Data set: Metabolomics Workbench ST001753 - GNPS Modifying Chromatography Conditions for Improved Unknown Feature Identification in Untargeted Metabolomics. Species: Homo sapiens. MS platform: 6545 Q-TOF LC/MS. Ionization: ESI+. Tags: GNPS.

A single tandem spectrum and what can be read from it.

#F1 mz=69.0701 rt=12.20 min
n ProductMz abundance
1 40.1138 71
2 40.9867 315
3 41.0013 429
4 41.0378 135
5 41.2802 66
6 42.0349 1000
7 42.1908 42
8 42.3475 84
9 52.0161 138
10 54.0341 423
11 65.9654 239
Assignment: Ion formula C5H9+; adduct and structure open. May be an in-source fragment. Some main peaks are unassigned, so the spectrum may be mixed.
